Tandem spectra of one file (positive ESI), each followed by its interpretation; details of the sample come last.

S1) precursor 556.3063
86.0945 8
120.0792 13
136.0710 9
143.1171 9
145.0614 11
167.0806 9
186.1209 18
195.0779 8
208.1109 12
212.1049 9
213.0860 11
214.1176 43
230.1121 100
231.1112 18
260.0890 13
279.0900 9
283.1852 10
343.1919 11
Tentative composition C24H42N7O8+. A better scan would help confirm this. Confidence 0.70. Eluted at 189 s.
Candidates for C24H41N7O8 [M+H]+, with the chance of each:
- CCC(C)C(NC(=O)C(N)CC(N)=O)C(=O)NC(C(=O)N1CCCC1C(=O)NC(CC(N)=O)C(=O)O)C(C)C (in silico): 9%
- CC(C)CC(NC(=O)C(N)CC(N)=O)C(=O)NC(C(=O)N1CCCC1C(=O)NC(CC(N)=O)C(=O)O)C(C)C (in silico): 3%
- CC(NC(=O)CN)C(=O)NC(C(=O)NC(C(=O)N1CCCC1C(=O)NC(CC(N)=O)C(=O)O)C(C)C)C(C)C: 3%
- other: 85%
Peak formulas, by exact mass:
- 136.0710 = C3H10N3O3+
- 143.1171 = C7H15N2O+
- 145.0614 = C5H9N2O3+
- 167.0806 = C8H11N2O2+
- 208.1109 = C15H14N+
- 212.1049 = C14H14NO+
- 214.1176 = C9H16N3O3+
- 231.1112 = C13H15N2O2+
- 343.1919 = C10H27N6O7+

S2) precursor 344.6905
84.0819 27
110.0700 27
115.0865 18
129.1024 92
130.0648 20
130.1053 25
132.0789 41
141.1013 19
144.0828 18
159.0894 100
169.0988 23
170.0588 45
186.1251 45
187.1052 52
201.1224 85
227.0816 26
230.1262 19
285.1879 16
Fragments with one fitting formula: 130.0648 C9H8N+, 129.1024 C6H13N2O+, 115.0865 C5H11N2O+. Formula: undetermined. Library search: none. Eluted at 188 s.

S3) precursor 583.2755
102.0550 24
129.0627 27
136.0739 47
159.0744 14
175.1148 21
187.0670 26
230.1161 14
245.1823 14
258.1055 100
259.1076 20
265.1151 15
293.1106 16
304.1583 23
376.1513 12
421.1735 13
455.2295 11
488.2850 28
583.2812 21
Fragments with one fitting formula: 102.0550 C4H8NO2+. Formula: undetermined. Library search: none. Eluted at 190 s.

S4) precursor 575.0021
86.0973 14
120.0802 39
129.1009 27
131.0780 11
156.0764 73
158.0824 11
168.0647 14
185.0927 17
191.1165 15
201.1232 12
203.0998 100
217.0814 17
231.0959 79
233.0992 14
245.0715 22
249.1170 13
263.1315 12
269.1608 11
Fragments with one fitting formula: 86.0973 C5H12N+. Formula: undetermined. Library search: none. Eluted at 188 s.

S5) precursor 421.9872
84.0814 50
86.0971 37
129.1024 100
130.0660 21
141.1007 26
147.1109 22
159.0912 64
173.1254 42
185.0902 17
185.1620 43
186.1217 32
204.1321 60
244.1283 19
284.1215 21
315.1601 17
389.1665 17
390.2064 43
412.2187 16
Fragments with one fitting formula: 147.1109 C6H15N2O2+, 129.1024 C6H13N2O+, 86.0971 C5H12N+, 84.0814 C5H10N+. Formula: undetermined. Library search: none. Eluted at 190 s.

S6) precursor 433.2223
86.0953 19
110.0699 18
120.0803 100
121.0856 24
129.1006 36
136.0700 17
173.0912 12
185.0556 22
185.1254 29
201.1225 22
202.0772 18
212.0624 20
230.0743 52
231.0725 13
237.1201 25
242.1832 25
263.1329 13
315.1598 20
Fragments with one fitting formula: 86.0953 C5H12N+. Formula: undetermined. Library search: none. Eluted at 190 s.

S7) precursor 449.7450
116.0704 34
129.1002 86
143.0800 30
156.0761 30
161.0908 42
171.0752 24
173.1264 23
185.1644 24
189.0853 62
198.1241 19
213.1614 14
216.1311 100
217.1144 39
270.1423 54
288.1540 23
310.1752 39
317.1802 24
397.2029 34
Fragments with one fitting formula: 116.0704 C5H10NO2+. Formula: undetermined. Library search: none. Eluted at 188 s.

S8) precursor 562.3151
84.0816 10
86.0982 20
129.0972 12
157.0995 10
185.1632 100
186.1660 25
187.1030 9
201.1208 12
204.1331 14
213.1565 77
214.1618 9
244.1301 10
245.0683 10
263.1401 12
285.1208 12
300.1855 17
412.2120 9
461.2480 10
Fragments with one fitting formula: 84.0816 C5H10N+. Formula: undetermined. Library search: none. Eluted at 190 s.

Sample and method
Organisms in the study include: Homo sapiens, Bacteria
Instrument: Orbitrap Fusion
Preparation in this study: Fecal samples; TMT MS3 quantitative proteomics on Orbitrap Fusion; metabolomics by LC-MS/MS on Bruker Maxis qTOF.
Project: UC Severity Multiomics MSV000082094
Keywords: Ulcerative Colitis, Metaproteomics, Quantitative Proteomics
